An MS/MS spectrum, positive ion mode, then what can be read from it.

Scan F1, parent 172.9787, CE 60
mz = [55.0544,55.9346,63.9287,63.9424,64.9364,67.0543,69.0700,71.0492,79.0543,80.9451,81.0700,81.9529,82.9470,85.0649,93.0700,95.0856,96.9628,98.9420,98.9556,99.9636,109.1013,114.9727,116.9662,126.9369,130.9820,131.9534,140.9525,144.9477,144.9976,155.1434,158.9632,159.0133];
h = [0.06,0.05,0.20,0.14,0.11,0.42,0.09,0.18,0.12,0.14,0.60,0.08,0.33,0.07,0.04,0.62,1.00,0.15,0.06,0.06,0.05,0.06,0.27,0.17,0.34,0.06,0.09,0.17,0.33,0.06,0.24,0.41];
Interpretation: Likely inorganic or metal-containing ion. Estimated probability 0.80. The spectrum may be mixed. tR 5.1 min.

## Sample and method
Organism or sample type: Cormus domestica
Mass spectrometer: Thermo Q Exactive Orbitrap
Study design: Fruits of Cormus domestica were analysed by metabolomics at three ripening stages after harvest to describe chemical composition and nutraceutical properties. Fruits from three trees were stored about 2 weeks per stage and sampled at T1, T2 and T3.
Extract: ethanol:water 4:1
Time: T3 (ripening stage 3)
Method: positive mode, data-dependent top5 MS2
Material: fruit
Run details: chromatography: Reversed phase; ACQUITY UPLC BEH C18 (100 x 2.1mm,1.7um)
Dataset: Metabolomics analysis of Cormus domestica (L.) fruits and the valorisation of an ethnobotanical heritage of culinary and medicinal uses in Italy
